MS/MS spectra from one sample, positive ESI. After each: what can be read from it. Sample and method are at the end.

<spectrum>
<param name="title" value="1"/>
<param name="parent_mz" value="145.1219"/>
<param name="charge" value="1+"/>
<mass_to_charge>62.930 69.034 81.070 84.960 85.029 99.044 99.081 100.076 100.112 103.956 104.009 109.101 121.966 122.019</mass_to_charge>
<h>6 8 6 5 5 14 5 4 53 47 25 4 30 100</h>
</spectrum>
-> Ion C8H17O2+, likely [M+H]+ of C8H16O2; structure open. Some main peaks are unassigned, so the spectrum may be mixed. Eluted at 7.4 min.

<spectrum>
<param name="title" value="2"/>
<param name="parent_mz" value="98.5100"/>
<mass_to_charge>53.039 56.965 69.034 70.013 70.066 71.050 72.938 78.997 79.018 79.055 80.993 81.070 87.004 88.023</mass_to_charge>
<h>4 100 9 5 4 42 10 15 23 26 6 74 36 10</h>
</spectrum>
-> No formula scored well. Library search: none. Eluted at 7.2 min.

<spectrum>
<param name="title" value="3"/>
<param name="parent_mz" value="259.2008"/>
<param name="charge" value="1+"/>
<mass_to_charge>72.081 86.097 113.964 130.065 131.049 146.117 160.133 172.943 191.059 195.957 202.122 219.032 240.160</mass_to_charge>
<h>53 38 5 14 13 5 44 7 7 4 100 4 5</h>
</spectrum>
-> By mass alone: 86.097 C5H12N+, 72.081 C4H10N+. Commonly read as 86.097 (leucine or isoleucine immonium), though other structures fit. No formula scored well. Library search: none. Eluted at 7.4 min.

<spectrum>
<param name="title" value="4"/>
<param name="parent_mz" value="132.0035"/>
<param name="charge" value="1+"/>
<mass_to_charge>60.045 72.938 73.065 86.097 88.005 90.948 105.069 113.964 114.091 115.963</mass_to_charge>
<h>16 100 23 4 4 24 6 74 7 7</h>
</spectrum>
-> No formula scored well. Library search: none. Eluted at 7.4 min.

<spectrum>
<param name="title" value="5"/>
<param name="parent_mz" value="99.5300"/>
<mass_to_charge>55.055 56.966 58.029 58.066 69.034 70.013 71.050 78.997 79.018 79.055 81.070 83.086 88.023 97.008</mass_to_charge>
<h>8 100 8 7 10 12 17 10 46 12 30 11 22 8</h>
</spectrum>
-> No formula scored well. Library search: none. Eluted at 7.2 min.

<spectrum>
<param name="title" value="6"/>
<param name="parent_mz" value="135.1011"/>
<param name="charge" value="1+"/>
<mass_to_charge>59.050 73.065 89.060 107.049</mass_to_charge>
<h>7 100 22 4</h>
<ann>"C3H7O+" "C4H9O+ (piece *CCOCC)" "C4H9O2+" ""</ann>
</spectrum>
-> Likely 2-(2-Ethoxyethoxy)ethanol, CCOCCOCCO (C6H14O3, [M+H]+). Confidence 0.80. Eluted at 7.4 min.
Chance of each structure for C6H14O3 [M+H]+: 2-(2-Ethoxyethoxy)ethanol, CCOCCOCCO: 80%; something else: 20%

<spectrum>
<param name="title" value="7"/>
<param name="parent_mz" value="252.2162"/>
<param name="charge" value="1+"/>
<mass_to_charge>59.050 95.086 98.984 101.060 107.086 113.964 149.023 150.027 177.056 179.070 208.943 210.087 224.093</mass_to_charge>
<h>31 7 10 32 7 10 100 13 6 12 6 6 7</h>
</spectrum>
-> No formula scored well. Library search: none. Eluted at 7.4 min.

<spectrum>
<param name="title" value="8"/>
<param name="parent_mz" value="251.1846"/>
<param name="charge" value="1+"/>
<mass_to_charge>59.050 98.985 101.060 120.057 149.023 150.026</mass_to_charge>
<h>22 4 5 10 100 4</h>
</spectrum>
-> Tentative composition C12H27O5+. A better scan would help confirm this. Some main peaks are unassigned, so the spectrum may be mixed. Eluted at 7.3 min.

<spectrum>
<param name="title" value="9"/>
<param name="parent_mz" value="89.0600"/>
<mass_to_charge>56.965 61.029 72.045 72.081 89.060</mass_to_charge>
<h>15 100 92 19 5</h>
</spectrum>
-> Neutral losses: C2H4 to 61.029. By mass alone: 61.029 C2H5O2+. No formula scored well. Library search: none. Eluted at 7.3 min.

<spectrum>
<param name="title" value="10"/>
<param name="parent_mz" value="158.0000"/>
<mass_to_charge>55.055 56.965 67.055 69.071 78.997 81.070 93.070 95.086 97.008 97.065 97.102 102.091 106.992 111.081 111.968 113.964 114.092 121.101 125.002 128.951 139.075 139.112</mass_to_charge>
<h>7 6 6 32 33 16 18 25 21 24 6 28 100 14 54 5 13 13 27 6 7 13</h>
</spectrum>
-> No formula scored well. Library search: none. Eluted at 7.3 min.

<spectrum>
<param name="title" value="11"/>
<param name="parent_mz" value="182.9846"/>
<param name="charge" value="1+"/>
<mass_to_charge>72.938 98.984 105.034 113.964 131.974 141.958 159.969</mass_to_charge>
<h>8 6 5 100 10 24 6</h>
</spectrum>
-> Likely inorganic or metal-containing ion. Confidence 0.80. Eluted at 7.3 min.

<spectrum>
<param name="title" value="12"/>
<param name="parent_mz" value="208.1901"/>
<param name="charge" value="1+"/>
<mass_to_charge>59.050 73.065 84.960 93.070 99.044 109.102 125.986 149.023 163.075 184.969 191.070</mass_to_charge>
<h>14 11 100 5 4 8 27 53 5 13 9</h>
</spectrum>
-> Tentative composition C10H26NO3+. Some main peaks are unassigned, so the spectrum may be mixed. Eluted at 7.4 min.

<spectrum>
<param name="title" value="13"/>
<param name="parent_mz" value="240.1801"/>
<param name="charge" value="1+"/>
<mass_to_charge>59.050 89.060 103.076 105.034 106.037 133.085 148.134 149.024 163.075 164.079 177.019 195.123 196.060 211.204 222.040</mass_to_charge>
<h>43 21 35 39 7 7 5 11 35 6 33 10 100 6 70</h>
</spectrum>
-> The ion is C10H26NO5+. Some main peaks are unassigned, so the spectrum may be mixed. Eluted at 7.3 min.

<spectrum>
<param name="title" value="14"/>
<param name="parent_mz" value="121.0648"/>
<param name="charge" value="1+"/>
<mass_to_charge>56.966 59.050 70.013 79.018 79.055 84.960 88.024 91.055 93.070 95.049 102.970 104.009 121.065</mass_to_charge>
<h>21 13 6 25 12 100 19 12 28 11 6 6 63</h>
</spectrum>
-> The ion is C8H9O+. Eluted at 7.4 min.

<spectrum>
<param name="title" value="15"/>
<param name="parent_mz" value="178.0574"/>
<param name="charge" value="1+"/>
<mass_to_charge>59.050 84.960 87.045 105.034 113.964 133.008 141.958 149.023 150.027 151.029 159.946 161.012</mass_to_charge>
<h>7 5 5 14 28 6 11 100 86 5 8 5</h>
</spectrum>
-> Neutral losses: C2H4 to 150.027. No formula scored well. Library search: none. Eluted at 7.2 min.

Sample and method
Listed for the study as a whole: Bacteria, Fungi
Instrument: Q Exactive Plus
This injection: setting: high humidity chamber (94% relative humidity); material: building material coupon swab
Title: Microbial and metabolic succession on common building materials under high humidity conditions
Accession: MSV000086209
